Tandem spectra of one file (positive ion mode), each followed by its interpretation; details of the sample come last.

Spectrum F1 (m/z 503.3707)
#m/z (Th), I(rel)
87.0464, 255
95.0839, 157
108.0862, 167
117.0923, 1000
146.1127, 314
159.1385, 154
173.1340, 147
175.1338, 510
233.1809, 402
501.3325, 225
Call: Best ion formula, uncertain: C31H51O5+. This scan alone may not settle the call. Much of the strong signal is not assigned to this ion. Observed at 6.8 min.

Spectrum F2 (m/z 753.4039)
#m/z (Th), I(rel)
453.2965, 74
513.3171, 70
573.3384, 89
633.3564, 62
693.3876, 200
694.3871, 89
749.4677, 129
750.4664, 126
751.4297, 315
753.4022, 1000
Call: Losses from the precursor: C2H4O2 to 693.3876, C6H12O6 to 573.3384. Observed at 6.8 min.

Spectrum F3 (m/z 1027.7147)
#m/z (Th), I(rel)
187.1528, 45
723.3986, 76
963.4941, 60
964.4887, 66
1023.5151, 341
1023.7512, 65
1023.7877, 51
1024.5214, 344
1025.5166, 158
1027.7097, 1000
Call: No annotation. Observed at 6.8 min.

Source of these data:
Species: Homo sapiens
Acquired on: maXis impact HD
Preparation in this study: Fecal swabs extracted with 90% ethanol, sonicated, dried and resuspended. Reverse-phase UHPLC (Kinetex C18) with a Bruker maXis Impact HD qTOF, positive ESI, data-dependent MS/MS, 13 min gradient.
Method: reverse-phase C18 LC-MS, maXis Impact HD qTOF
Extract: 90% ethanol-water
Material: stool (fecal swab)
Data set: American Gut Phase 1 - Metabolomics
Repository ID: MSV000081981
